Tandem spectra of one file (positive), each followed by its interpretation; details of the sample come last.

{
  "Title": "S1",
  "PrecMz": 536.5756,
  "ms2": [[254.2457, 0.048, "C16H32NO+"], [256.2636, 0.071, "C16H34NO+"], [264.2658, 0.056], [281.2948, 0.118], [282.2797, 1.000, "C18H36NO+"], [283.2804, 0.197], [284.2957, 0.153, "C18H38NO+"], [299.3049, 0.144], [533.6665, 0.040], [534.5752, 0.051], [536.5760, 0.878, "precursor"]]
}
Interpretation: Tentative composition C36H74NO+. This scan alone may not settle the call. Confidence 0.78. It comes off at 654 s.
Chance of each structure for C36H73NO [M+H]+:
- N-octadecyloctadecan-1-imine oxide, CCCCCCCCCCCCCCCCCC=[N+]([O-])CCCCCCCCCCCCCCCCCC, p=21%
- N-octadecyloctadecanamide, CCCCCCCCCCCCCCCCCCNC(=O)CCCCCCCCCCCCCCCCC, p=6%
- 16-methyl-N-(16-methylheptadecyl)heptadecanamide, CC(C)CCCCCCCCCCCCCCCNC(=O)CCCCCCCCCCCCCCC(C)C, p=5%
- other, p=68%

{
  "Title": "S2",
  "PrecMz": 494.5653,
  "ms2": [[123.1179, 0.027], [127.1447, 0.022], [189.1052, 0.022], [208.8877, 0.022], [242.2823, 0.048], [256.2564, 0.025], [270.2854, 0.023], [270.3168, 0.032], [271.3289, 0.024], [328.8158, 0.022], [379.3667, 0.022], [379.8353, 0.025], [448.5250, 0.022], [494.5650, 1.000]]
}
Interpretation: Tentative composition C34H72N+. It comes off at 604 s.

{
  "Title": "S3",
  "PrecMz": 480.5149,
  "ms2": [[88.0791, 0.066], [129.1183, 0.030], [130.1254, 0.025], [210.1484, 0.029], [228.2316, 0.118, "C14H30NO+"], [228.2681, 0.025, "C15H34N+"], [229.2458, 0.040], [254.2835, 0.068, "C17H36N+"], [256.2657, 0.200, "C16H34NO+"], [257.2664, 0.065], [258.2752, 0.028], [284.2956, 0.045, "C18H38NO+"], [464.5200, 0.028], [480.5140, 1.000, "precursor"]]
}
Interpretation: Ion C32H66NO+, likely [M+H]+ of C32H65NO; structure open. Confidence 0.78. It comes off at 671 s.
Chance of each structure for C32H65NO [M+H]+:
- N-hexadecylhexadecanamide, CCCCCCCCCCCCCCCCNC(=O)CCCCCCCCCCCCCCC, p=38%
- N-octadecyltetradecanamide, CCCCCCCCCCCCCCCCCCNC(=O)CCCCCCCCCCCCC, p=21%
- other, p=41%

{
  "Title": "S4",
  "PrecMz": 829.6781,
  "ms2": [[162.8870, 0.046], [184.0738, 1.000, "C5H15NO4P+"], [185.0775, 0.117], [186.0804, 0.070], [264.2657, 0.076], [479.3481, 0.052, "C25H52O6P+"], [631.6287, 0.096], [648.6196, 0.072], [689.6384, 0.063], [768.5870, 0.053], [826.6584, 0.048], [826.8024, 0.042], [827.6719, 0.045], [829.6752, 0.138]]
}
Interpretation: Tentative composition C47H94N2O7P+. Confidence 0.64. It comes off at 553 s.

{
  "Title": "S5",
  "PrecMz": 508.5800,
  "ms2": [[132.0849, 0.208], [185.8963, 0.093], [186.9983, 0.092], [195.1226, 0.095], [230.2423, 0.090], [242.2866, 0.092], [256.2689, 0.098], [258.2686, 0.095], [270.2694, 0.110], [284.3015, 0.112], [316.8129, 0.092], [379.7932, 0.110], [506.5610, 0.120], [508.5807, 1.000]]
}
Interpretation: Tentative composition C35H74N+. This scan alone may not settle the call. It comes off at 689 s.

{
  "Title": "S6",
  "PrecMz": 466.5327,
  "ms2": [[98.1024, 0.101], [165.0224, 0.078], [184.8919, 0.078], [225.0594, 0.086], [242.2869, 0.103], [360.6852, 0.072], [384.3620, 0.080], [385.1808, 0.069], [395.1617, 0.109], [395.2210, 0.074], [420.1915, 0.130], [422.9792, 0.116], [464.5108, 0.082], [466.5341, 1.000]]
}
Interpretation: Tentative composition C32H68N+. This scan alone may not settle the call. It comes off at 553 s.

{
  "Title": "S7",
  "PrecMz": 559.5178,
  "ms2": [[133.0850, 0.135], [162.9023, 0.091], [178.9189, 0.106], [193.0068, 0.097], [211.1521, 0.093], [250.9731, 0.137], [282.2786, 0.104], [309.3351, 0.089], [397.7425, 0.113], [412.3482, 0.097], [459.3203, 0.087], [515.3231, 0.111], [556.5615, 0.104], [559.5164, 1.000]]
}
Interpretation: Tentative composition C34H68N2NaO2+. This ion alone may not settle the call. It comes off at 622 s.

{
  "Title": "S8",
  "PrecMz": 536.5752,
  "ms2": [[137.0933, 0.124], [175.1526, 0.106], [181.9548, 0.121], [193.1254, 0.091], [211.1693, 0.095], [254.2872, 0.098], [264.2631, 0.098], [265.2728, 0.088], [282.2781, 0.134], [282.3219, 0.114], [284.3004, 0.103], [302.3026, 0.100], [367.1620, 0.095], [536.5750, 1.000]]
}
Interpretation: Tentative composition C36H74NO+. It comes off at 553 s.

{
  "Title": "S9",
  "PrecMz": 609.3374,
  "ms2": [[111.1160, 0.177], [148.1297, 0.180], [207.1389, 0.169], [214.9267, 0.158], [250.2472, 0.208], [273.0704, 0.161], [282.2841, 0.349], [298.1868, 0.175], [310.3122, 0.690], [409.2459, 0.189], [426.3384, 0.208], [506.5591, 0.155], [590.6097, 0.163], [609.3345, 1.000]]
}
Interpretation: No annotation. It comes off at 635 s.

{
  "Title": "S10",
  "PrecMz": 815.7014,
  "ms2": [[126.9633, 0.051], [146.9815, 0.054], [184.0742, 1.000], [185.0757, 0.146], [236.1278, 0.051, "C13H18NO3+"], [551.4957, 0.076], [633.5842, 0.058], [651.5244, 0.056], [671.5813, 0.061, "C39H80N2O4P+"], [675.6416, 0.054], [698.4413, 0.048], [756.5515, 0.132], [811.6042, 0.066], [812.6159, 0.076]]
}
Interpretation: Likely the lipid SM 42:1;O2 (C47H95N2O6P, [M+H]+). Confidence 0.74. It comes off at 572 s.

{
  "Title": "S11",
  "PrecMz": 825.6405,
  "ms2": [[86.0097, 0.110], [104.1060, 0.105, "C5H14NO+"], [126.0555, 0.091, "C6H8NO2+"], [156.8378, 0.102], [184.0749, 1.000], [185.0841, 0.127], [198.8553, 0.090], [264.2666, 0.125, "C18H34N+"], [351.0223, 0.090], [426.3139, 0.088], [565.5548, 0.103], [671.4163, 0.105], [726.6529, 0.095, "C44H89NO4P+"], [766.5776, 0.093, "C44H81NO7P+"]]
}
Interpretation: Tentative composition C47H90N2O7P+. This scan alone may not settle the call. Confidence 0.74. It comes off at 514 s.

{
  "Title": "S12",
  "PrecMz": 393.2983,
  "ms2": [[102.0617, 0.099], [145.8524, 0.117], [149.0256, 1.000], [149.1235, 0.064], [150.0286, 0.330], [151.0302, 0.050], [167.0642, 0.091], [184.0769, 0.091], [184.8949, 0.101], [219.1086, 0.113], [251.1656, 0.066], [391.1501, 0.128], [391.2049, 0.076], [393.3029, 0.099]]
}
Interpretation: Tentative composition C22H42NaO4+. This scan alone may not settle the call. Much of the strong signal is not assigned to this ion. It comes off at 588 s.

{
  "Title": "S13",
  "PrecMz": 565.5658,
  "ms2": [[281.2991, 0.229], [282.2809, 0.731, "C18H36NO+"], [283.2809, 0.166], [284.2895, 0.115], [299.3063, 0.157, "C18H39N2O+"], [308.3398, 0.074], [309.3298, 0.106], [310.3101, 1.000, "C20H40NO+"], [311.3180, 0.158], [312.3205, 0.102], [327.3376, 0.464, "C20H43N2O+"], [363.1854, 0.076], [522.5711, 0.077], [563.3378, 0.096]]
}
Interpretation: [M+H]+ of C36H72N2O2; probably N-[2-(hexadecanoylamino)ethyl]octadecanamide, CCCCCCCCCCCCCCCCCC(=O)NCCNC(=O)CCCCCCCCCCCCCCC or a near isomer. Class: Fatty Acyls. This scan alone may not settle the call. Confidence 0.73. It comes off at 610 s.
Chance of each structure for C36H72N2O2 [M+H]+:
- N-[2-(hexadecanoylamino)ethyl]octadecanamide, CCCCCCCCCCCCCCCCCC(=O)NCCNC(=O)CCCCCCCCCCCCCCC, p=73%
- other, p=27%

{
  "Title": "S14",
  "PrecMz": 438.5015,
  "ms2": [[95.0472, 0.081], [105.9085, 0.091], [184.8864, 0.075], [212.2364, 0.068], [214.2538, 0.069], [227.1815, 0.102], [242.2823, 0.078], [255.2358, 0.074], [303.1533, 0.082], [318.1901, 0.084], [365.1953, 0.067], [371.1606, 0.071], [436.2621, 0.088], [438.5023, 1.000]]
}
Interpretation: Tentative composition C30H64N+. This scan alone may not settle the call. It comes off at 652 s.

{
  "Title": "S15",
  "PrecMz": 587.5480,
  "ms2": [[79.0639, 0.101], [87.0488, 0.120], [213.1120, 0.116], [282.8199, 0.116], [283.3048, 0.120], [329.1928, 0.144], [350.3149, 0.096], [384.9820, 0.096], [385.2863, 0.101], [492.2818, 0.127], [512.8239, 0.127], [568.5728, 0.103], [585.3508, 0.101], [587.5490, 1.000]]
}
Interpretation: Tentative composition C36H72N2NaO2+. This ion alone may not settle the call. It comes off at 655 s.

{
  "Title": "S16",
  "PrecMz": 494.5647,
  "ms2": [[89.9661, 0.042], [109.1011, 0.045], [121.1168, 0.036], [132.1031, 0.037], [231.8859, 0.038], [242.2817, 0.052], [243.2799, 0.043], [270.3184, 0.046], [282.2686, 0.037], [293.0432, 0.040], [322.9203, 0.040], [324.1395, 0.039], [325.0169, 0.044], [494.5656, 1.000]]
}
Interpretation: Tentative composition C34H72N+. It comes off at 571 s.

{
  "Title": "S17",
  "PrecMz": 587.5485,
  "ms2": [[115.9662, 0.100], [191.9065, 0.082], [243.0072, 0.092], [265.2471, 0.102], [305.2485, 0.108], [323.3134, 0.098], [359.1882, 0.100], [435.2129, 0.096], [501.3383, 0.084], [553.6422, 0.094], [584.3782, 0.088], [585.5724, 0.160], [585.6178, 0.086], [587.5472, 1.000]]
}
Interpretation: Ion formula C36H72N2NaO2+; adduct and structure open. This ion alone may not settle the call. It comes off at 611 s.

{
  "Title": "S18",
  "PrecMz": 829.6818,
  "ms2": [[124.9998, 0.062, "C2H6O4P+"], [125.0709, 0.050, "C6H9N2O+"], [163.1637, 0.053], [166.0997, 0.048], [184.0738, 1.000, "C5H15NO4P+"], [185.0789, 0.140], [208.2361, 0.062], [264.2704, 0.074, "C18H34N+"], [305.9853, 0.120], [504.3111, 0.054, "C25H47NO7P+"], [550.3260, 0.051], [649.6328, 0.055, "C46H81O+"], [689.6415, 0.093], [690.6425, 0.048, "C44H84NO4+"]]
}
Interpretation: Ion C47H94N2O7P+, likely [M+H]+ of C47H93N2O7P; structure open. Confidence 0.74. It comes off at 595 s.

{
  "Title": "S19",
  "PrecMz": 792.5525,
  "ms2": [[117.0906, 0.067, "C6H13O2+"], [154.9837, 0.064], [177.1233, 0.068], [184.0740, 1.000, "C5H15NO4P+"], [185.0769, 0.161], [186.0793, 0.095], [568.9664, 0.072], [605.5406, 0.200], [606.5478, 0.150, "C38H72NO4+"], [607.5505, 0.084], [651.5303, 0.199], [788.6175, 0.116], [789.6225, 0.107], [790.5369, 0.068]]
}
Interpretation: Tentative composition C45H79NO8P+. Class: Glycerophospholipids. Confidence 0.86. It comes off at 551 s.

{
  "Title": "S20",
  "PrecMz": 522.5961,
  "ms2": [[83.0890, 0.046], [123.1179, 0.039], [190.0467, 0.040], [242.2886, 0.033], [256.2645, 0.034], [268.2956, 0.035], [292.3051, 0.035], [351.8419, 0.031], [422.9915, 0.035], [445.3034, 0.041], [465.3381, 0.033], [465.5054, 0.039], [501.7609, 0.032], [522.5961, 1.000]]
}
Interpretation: Tentative composition C36H76N+. This scan alone may not settle the call. It comes off at 557 s.

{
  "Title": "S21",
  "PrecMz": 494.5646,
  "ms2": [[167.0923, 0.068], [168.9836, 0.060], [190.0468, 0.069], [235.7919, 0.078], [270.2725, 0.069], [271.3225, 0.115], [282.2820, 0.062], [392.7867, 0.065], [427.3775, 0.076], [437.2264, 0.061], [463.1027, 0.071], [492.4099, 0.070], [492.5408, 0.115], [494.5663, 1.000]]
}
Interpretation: Tentative composition C34H72N+. This scan alone may not settle the call. It comes off at 543 s.

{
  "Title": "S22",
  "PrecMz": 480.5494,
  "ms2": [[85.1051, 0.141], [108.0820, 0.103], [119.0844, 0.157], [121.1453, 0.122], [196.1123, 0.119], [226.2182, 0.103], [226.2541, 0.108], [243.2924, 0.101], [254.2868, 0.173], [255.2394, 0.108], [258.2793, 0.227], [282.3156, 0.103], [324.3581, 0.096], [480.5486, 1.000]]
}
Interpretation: Tentative composition C33H70N+. This scan alone may not settle the call. It comes off at 619 s.

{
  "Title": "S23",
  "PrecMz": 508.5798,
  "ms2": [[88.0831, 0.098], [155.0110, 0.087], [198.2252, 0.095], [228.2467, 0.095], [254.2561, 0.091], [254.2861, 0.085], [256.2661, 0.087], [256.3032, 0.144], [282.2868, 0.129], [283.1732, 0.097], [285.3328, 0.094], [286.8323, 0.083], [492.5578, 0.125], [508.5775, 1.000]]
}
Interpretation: Tentative composition C35H74N+. This scan alone may not settle the call. It comes off at 626 s.

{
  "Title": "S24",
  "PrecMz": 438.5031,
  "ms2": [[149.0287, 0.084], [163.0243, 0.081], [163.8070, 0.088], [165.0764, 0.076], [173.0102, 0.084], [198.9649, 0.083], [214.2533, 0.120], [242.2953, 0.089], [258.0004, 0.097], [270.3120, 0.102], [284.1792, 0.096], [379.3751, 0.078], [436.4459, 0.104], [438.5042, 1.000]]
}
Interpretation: Tentative composition C30H64N+. It comes off at 588 s.

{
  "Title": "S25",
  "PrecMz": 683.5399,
  "ms2": [[107.0531, 0.050], [135.1035, 0.059], [159.0860, 0.060], [205.1039, 0.058], [250.8058, 0.048], [290.9232, 0.076], [311.7517, 0.050], [328.9344, 0.051], [351.2862, 0.052, "C20H40NaO3+"], [353.2113, 0.069], [353.2636, 1.000, "C19H38NaO4+"], [354.2687, 0.245], [355.2746, 0.166], [580.1580, 0.051]]
}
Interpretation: Tentative composition C38H76NaO8+. This scan alone may not settle the call. Confidence 0.90. It comes off at 505 s.

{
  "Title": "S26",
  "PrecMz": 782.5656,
  "ms2": [[146.9819, 0.558, "C2H5NaO4P+"], [184.0741, 1.000], [185.0934, 0.093], [286.3240, 0.082], [577.5168, 0.206], [599.4960, 0.374], [600.5001, 0.089], [666.4752, 0.118], [689.6431, 0.082], [723.4838, 0.174], [725.5471, 0.211], [726.5631, 0.132], [780.5578, 0.105], [782.5624, 0.371]]
}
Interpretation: Tentative composition C42H82NNaO8P+. Class: Glycerophospholipids. Confidence 0.74. It comes off at 604 s.

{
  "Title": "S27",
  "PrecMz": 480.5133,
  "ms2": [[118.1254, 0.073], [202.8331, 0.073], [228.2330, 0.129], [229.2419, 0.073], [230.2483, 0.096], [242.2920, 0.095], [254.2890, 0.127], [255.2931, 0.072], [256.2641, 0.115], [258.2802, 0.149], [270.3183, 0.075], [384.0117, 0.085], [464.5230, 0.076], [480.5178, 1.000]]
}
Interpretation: Tentative composition C32H66NO+. It comes off at 700 s.

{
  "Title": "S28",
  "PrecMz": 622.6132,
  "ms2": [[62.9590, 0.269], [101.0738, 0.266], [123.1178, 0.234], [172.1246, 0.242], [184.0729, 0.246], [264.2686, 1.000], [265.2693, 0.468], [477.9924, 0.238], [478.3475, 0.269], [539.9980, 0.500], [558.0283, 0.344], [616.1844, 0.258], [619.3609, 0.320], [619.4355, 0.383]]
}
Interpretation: Tentative composition C40H80NO3+. It comes off at 567 s.

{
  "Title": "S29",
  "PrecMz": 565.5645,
  "ms2": [[281.2974, 0.220, "C18H37N2+"], [282.2792, 0.949, "C18H36NO+"], [283.2825, 0.192], [299.3119, 0.215], [309.3233, 0.196], [310.3093, 1.000, "C20H40NO+"], [310.3846, 0.076], [311.3110, 0.185], [327.3372, 0.197, "C20H43N2O+"], [328.3427, 0.078], [494.5687, 0.072, "C34H72N+"], [520.5789, 0.080], [545.5934, 0.076], [563.4413, 0.072]]
}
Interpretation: [M+H]+ of C36H72N2O2; probably N-[2-(hexadecanoylamino)ethyl]octadecanamide, CCCCCCCCCCCCCCCCCC(=O)NCCNC(=O)CCCCCCCCCCCCCCC or a near isomer. Class: Fatty Acyls. This scan alone may not settle the call. Confidence 0.74. It comes off at 650 s.
Chance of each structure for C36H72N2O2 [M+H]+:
- N-[2-(hexadecanoylamino)ethyl]octadecanamide, CCCCCCCCCCCCCCCCCC(=O)NCCNC(=O)CCCCCCCCCCCCCCC, p=74%
- other, p=26%

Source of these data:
Instrument: maXis
Study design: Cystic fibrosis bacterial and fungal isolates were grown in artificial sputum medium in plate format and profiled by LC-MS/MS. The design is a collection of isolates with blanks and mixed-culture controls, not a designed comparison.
Run type: blank
Project: CF Strains ASM Media
Keywords: Cystic Fibrosis, isolates, pathogen
